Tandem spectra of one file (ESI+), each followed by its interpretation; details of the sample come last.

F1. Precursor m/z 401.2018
strong (>30%): 302.133 [C12H20N3O6+]
medium (5-30%): 155.081 [C7H11N2O2+] 358.057 170.044 [C7H8NO4+] 260.195 [C12H26N3O3+] 148.060 [C5H10NO4+] 304.135 205.075 [C14H9N2+] 70.063 [C4H8N+] 86.096 [C5H12N+] 127.089 277.064 294.147 [C14H20N3O4+] 303.124 174.032 128.086 197.153 [C12H21O2+] 401.196 169.130 170.135 183.120 189.076 198.166
ID: C17H29N4O7+; most likely C17H28N4O7 as [M+H]+. No structure assigned. This scan alone may not settle the call. RT 82 s.
Chance of each structure for C17H28N4O7 [M+H]+: CC(C)C(N)C(=O)N1CCCC1C(=O)NCC(=O)NC(CCC(=O)O)C(=O)O (in silico) 16% | none of these 84%

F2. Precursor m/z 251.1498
strong (>30%): 195.114 [C10H15N2O2+] 110.069
medium (5-30%): 178.135 [C10H16N3+] 167.119 [C9H15N2O+] 98.057 125.071 [C6H9N2O+] 234.954 166.063 194.135 216.895 209.126 [C11H17N2O2+] 84.062 83.060 [C4H7N2+] 129.106 216.096 198.931 94.062 227.122 93.045 [C5H5N2+] 95.060 [C5H7N2+] 234.126 [C12H16N3O2+] 164.112 190.136 [C11H16N3+] 122.070 [C6H8N3+] 177.098 150.024
weak (<5%): 235.996 237.143
ID: C12H19N4O2+; most likely C12H18N4O2 as [M+H]+. No structure assigned. Likely class: Carboxylic acids and derivatives. RT 38 s.
Chance of each structure for C12H18N4O2 [M+H]+: Cyclo(histidyl-leucyl), CC(C)CC1NC(=O)C(Cc2cnc[nH]2)NC1=O 37% | none of these 63%

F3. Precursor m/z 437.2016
strong (>30%): 203.101 [C8H15N2O4+] 136.077 [C8H10NO+]
medium (5-30%): 207.111 297.930 211.103 [C5H15N4O5+] 174.133 428.151 87.099 267.911 129.098 162.101 [C9H12N3+] 343.150 [C15H23N2O7+] 169.139 86.096 [C5H12N+] 212.104 253.077 [C6H13N4O7+] 244.129 [C10H18N3O4+] 373.082 327.165 [C14H23N4O5+] 206.095 [C15H12N+] 238.085 70.063 137.098 [C9H13O+] 170.052 91.051 [C2H7N2O2+] 110.071 [C5H8N3+] 183.154 204.105 339.171 341.217 152.077 231.115 235.125 [C16H15N2+] 188.072 [C11H10NO2+]
ID: C20H29N4O7+; most likely C20H28N4O7 as [M+H]+. No structure assigned. Likely class: Polypeptides. This scan alone may not settle the call. RT 106 s.
Chance of each structure for C20H28N4O7 [M+H]+: CC(NC(=O)C(N)Cc1ccc(O)cc1)C(=O)N1CCCC1C(=O)NC(CO)C(=O)O (in silico) 8% | CC(N)C(=O)NC(Cc1ccc(O)cc1)C(=O)N1CCCC1C(=O)NC(CO)C(=O)O (in silico) 5% | none of these 87%

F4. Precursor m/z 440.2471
strong (>30%): 244.129 [C10H18N3O4+]
medium (5-30%): 147.075 245.131 230.119 [C14H16NO2+] 203.105 227.106 [C15H15O2+] 170.136 213.090 [C14H13O2+] 136.070 [C3H10N3O3+] 99.098 134.040 169.139 197.127 377.182 [C18H25N4O5+] 292.041 311.077 302.115
weak (<5%): 365.135 207.112 [C11H15N2O2+]
ID: Tentative composition C20H34N5O6+. This scan alone may not settle the call. RT 74 s.
Chance of each structure for C20H33N5O6 [M+H]+: CC(C)C(NC(=O)C1CCCN1)C(=O)N1CCCC1C(=O)NC(CCC(N)=O)C(=O)O (in silico) 15% | none of these 85%

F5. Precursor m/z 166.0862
strong (>30%): 103.053 [C8H7+] 120.081 [C8H10N+]
medium (5-30%): 91.051 105.043 93.068 104.059 121.083 77.036 102.051 118.068 78.044 111.049 95.053 98.053 79.061
ID: [M+H]+ of C9H11NO2; best candidate, uncertain: Phenylalanine, NC(Cc1ccccc1)C(=O)O. This scan alone may not settle the call. RT 37 s.
Chance of each structure for C9H11NO2 [M+H]+: Phenylalanine, NC(Cc1ccccc1)C(=O)O 68% | none of these 32%

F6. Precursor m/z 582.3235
strong (>30%): 215.139 [C10H19N2O3+] 129.102 [C6H13N2O+] 582.326 [C26H44N7O8+ (precursor)] 240.133 351.164 343.236
medium (5-30%): 465.239 [C22H33N4O7+] 130.102 368.197 212.105 84.080 [C5H10N+] 70.066 [C4H8N+] 333.158 111.096 564.318 [C26H42N7O7+] 565.298 [C26H41N6O8+] 241.135 313.036 484.251 101.084 257.160 [C11H21N4O3+] 195.072 [C4H11N4O5+] 207.112 [C11H15N2O2+] 216.134 [C9H18N3O3+] 483.255 [C21H35N6O7+] 275.137 226.997 262.121 182.115 344.238 84.039 284.122 352.166 366.159 [C12H24N5O8+] 446.137 126.053
ID: C26H44N7O8+; most likely C26H43N7O8 as [M+H]+. No structure assigned. This scan alone may not settle the call. RT 108 s.
Chance of each structure for C26H43N7O8 [M+H]+: CC(C)C(NC(=O)C1CCCN1C(=O)C(CCCCN)NC(=O)C(CCC(N)=O)NC(=O)C1CCC(=O)N1)C(=O)O (in silico) 15% | none of these 85%

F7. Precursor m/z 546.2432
strong (>30%): 332.143
medium (5-30%): 235.096 185.091 [C8H13N2O3+] 333.145 187.109 [C8H15N2O3+] 157.096 [C7H13N2O2+] 244.123 [C5H18N5O6+] 119.082 [C4H11N2O2+] 167.081 [C8H11N2O2+] 331.154 [C19H23O5+] 215.129
weak (<5%): 450.853 148.063 [C6H6N5+] 314.137 [C13H20N3O6+] 272.160 [C12H22N3O4+] 289.096 74.059 156.088 [C5H10N5O+] 169.136 189.077 186.095 259.085 130.049 230.118 245.078 296.111 199.082 207.084 223.095 260.174 277.096 227.063 358.189 155.078 323.108 118.082
ID: C22H36N5O11+; most likely C22H35N5O11 as [M+H]+. No structure assigned. This scan alone may not settle the call. RT 106 s.

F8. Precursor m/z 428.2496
strong (>30%): 244.130 [C10H18N3O4+]
medium (5-30%): 147.078 [C5H11N2O3+] 157.133 [C8H17N2O+] 130.049 169.100 [C13H13+] 227.103 [C10H15N2O4+] 245.131 86.095 [C5H12N+] 217.122 [C14H17O2+] 201.093 [C13H13O2+] 183.148 [C10H19N2O+] 314.164 [C16H20N5O2+] 211.140 [C6H19N4O4+] 231.164 274.112 [C9H16N5O5+] 90.053
weak (<5%): 215.135 99.059 132.092 68.048 [C4H6N+] 197.111 198.124 [C9H16N3O2+] 251.074 304.179 315.176 242.145 271.176 330.181 211.066 228.108 387.312 157.082 394.242 397.108 143.042 249.098
ID: C19H34N5O6+; most likely C19H33N5O6 as [M+H]+. No structure assigned. Likely class: Polypeptides. This scan alone may not settle the call. RT 115 s.
Chance of each structure for C19H33N5O6 [M+H]+: CCC(C)C(NC(=O)C(C)N)C(=O)N1CCCC1C(=O)NC(CCC(N)=O)C(=O)O (in silico) 11% | CC(C)CC(NC(=O)C(C)N)C(=O)N1CCCC1C(=O)NC(CCC(N)=O)C(=O)O (in silico) 7% | none of these 82%

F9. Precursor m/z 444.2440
strong (>30%): 215.138 [C10H19N2O3+] 184.106 [C8H14N3O2+] 230.114 [C9H16N3O4+] 140.069
medium (5-30%): 231.116 212.102 [C9H14N3O3+] 185.093 [C8H13N2O3+] 213.086 [C9H13N2O4+] 244.131 169.129 112.078 181.090 185.170 167.081 [C8H11N2O2+] 166.086 [C9H12NO2+] 316.179 302.204 173.133 [C13H17+] 241.135 [C15H17N2O+] 102.054 [C4H8NO2+] 150.056 [C8H8NO2+] 232.124 281.132 [C10H21N2O7+] 408.236 127.093 233.067 264.138 298.173 186.093 209.102 245.126 [C9H17N4O4+] 426.228 147.080 [C10H11O+] 236.143 [C17H18N+] 70.063 [C4H8N+] 195.074
ID: C19H34N5O7+; most likely C19H33N5O7 as [M+H]+. No structure assigned. RT 103 s.
Chance of each structure for C19H33N5O7 [M+H]+: CC(C)C(NC(=O)C1CCCN1C(=O)C(NC(=O)C(N)CCC(N)=O)C(C)O)C(=O)O (in silico) 16% | none of these 84%

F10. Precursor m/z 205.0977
strong (>30%): 118.064 [C8H8N+ (piece *c1c[nH]c2ccccc12)] 146.058 [C9H8NO+] 143.073 144.079 [C10H10N+] 115.051 [C4H7N2O2+] 142.065 [C10H8N+]
medium (5-30%): 159.091 [C10H11N2+ tryptophan immonium] 170.064 117.056 132.083 130.065 [C9H8N+ indolylmethyl (quinolinium)] 91.054 [C7H7+] 147.062 103.051 [C3H7N2O2+] 188.072 [C11H10NO2+] 119.068 145.088 152.014 105.053 175.059 178.040 171.062 179.045 116.057 190.076 160.066
weak (<5%): 133.068 172.086
ID: [M+H]+ of C11H12N2O2, probably Tryptophan, NC(Cc1c[nH]c2ccccc12)C(=O)O. RT 105 s.
Chance of each structure for C11H12N2O2 [M+H]+: Tryptophan, NC(Cc1c[nH]c2ccccc12)C(=O)O 71% | none of these 29%

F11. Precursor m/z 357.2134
strong (>30%): 244.129 [C10H18N3O4+] 147.076 [C5H11N2O3+]
medium (5-30%): 227.103 [C10H15N2O4+] 130.051 [C5H8NO3+] 86.095 [C5H12N+] 245.139 246.132 70.065 [C4H8N+] 148.081 84.042 228.111 [C13H14N3O+]
weak (<5%): 183.146 181.098 185.083 127.093 198.121 113.040 167.148 209.098 126.053 267.129 138.085 352.171 116.068 193.129 195.110 197.064 247.131 321.186 341.205 129.109 167.090 208.104 177.140 242.116
ID: Tentatively Ile-Pro-Gln, CCC(C)C(N)C(=O)N1CCCC1C(=O)NC(CCC(N)=O)C(=O)O or a related isomer (C16H28N4O5, [M+H]+). RT 101 s.
Chance of each structure for C16H28N4O5 [M+H]+: Ile-Pro-Gln, CCC(C)C(N)C(=O)N1CCCC1C(=O)NC(CCC(N)=O)C(=O)O 38% | Leu-Pro-Gln, CC(C)CC(N)C(=O)N1CCCC1C(=O)NC(CCC(N)=O)C(=O)O 20% | none of these 42%

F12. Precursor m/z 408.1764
strong (>30%): 245.115
medium (5-30%): 136.074 [C8H10NO+] 147.041 [C4H7N2O4+] 246.114 [C14H16NO3+] 197.127 [C10H17N2O2+] 120.078 148.056 271.081 [C12H15O7+] 289.118 [C15H17N2O4+] 250.043 [C10H8N3O5+] 130.078 188.060 198.130 224.144 [C16H18N+] 357.803 211.146
weak (<5%): 191.141 233.126 70.066 [C4H8N+] 215.142 185.096 [C13H13O+] 298.151 86.096 [C5H12N+] 123.058 341.146 157.077 [C10H9N2+] 227.092 [C11H15O5+] 132.077 [C4H10N3O2+] 204.132 115.088 213.123 244.116 314.165 216.152 249.249 222.078
ID: C19H26N3O7+; most likely C19H25N3O7 as [M+H]+. No structure assigned. RT 110 s.
Chance of each structure for C19H25N3O7 [M+H]+: Tyr-Pro-Glu, NC(Cc1ccc(O)cc1)C(=O)N1CCCC1C(=O)NC(CCC(=O)O)C(=O)O 21% | COC(=O)CC(NC(=O)C1CCCN1C(=O)C(N)Cc1ccc(O)cc1)C(=O)O (in silico) 3% | none of these 76%

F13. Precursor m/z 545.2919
strong (>30%): 215.141 230.114 [C9H16N3O4+]
medium (5-30%): 195.077 [C9H11N2O3+] 119.080 316.187 331.160 213.086 231.116 317.185 287.135 296.123 298.177 181.095 348.187 [C13H26N5O6+] 314.139 271.119 303.168 153.106 244.133 [C15H18NO2+] 332.159 [C12H22N5O6+]
weak (<5%): 199.105 [C4H15N4O5+] 74.061 [C3H8NO+] 202.121 216.147 529.257 [C22H37N6O9+] 247.130 155.078 212.102 [C9H14N3O3+] 252.104 [C16H14NO2+] 225.088 118.089 510.251 203.117 285.156 168.096 200.139
ID: C23H41N6O9+; most likely C23H40N6O9 as [M+H]+. No structure assigned. This scan alone may not settle the call. RT 114 s.
Chance of each structure for C23H40N6O9 [M+H]+: CC(C)C(NC(=O)C1CCCN1C(=O)C(NC(=O)C(CCC(N)=O)NC(=O)C(N)C(C)O)C(C)O)C(=O)O (in silico) 15% | none of these 85%

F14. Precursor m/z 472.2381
strong (>30%): 215.139 [C10H19N2O3+] 212.104 [C9H14N3O3+]
medium (5-30%): 230.114 [C9H16N3O4+] 454.229 [C20H32N5O7+] 181.092 [C4H13N4O4+] 245.119 [C15H17O3+] 195.079 [C14H11O+] 183.145 260.205 70.063 229.124 [C15H17O2+] 165.068 [C13H9+] 167.081 [C8H11N2O2+] 225.137 310.144 246.129 [C18H16N+] 216.138 [C14H18NO+] 338.139 145.062 [C5H9N2O3+] 233.126 101.068 159.078 [C6H11N2O3+] 211.126 244.127 300.157 116.063 180.113 [C9H14N3O+] 171.135 185.091 [C8H13N2O3+] 197.091 208.103 [C5H14N5O4+] 209.089 [C5H13N4O5+] 222.125 [C11H16N3O2+] 241.145 455.235 212.179
ID: C20H34N5O8+; most likely C20H33N5O8 as [M+H]+. No structure assigned. This scan alone may not settle the call. RT 106 s.

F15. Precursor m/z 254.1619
strong (>30%): 195.114 [C10H15N2O2+] 167.118 [C9H15N2O+]
medium (5-30%): 196.117 254.164 [C11H20N5O2+ (precursor)] 125.071 [C6H9N2O+] 98.059 70.064 [C4H8N+]
weak (<5%): 234.939 122.101 120.088 217.927 154.080 168.124 98.895 200.930
ID: Tentatively Verpacamide A, NC(N)=NCCCC1NC(=O)C2CCCN2C1=O or a related isomer (C11H19N5O2, [M+H]+). RT 42 s.
Chance of each structure for C11H19N5O2 [M+H]+: Verpacamide A, NC(N)=NCCCC1NC(=O)C2CCCN2C1=O 66% | none of these 34%

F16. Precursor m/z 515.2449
strong (>30%): 302.134 [C12H20N3O6+] 186.124 [C8H16N3O2+]
medium (5-30%): 169.095 70.066 [C4H8N+] 155.077 141.104 [C7H13N2O+] 303.158 205.085 284.130 226.133 [C14H16N3+] 317.109 [C11H17N4O7+] 72.076 131.054 203.096 431.204 157.089 256.119 387.125 [C13H19N6O8+]
weak (<5%): 127.089 264.106 202.070 130.049 [C5H8NO3+] 187.114 305.114 312.191 384.171 189.085 229.151 254.103 274.133 194.096 [C14H12N+] 446.182 206.077 [C6H12N3O5+] 244.163 [C11H22N3O3+] 259.044 311.193 [C11H27N4O6+]
ID: C21H35N6O9+; most likely C21H34N6O9 as [M+H]+. No structure assigned. Likely class: Carboxylic acids and derivatives. This scan alone may not settle the call. RT 108 s.
Chance of each structure for C21H34N6O9 [M+H]+: CC(C)C(NC(=O)C(N)CC(N)=O)C(=O)N1CCCC1C(=O)NCC(=O)NC(CCC(=O)O)C(=O)O (in silico) 17% | none of these 83%

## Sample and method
Species: Pseudomonas aeruginosa
Instrument: microTOF LC
Preparation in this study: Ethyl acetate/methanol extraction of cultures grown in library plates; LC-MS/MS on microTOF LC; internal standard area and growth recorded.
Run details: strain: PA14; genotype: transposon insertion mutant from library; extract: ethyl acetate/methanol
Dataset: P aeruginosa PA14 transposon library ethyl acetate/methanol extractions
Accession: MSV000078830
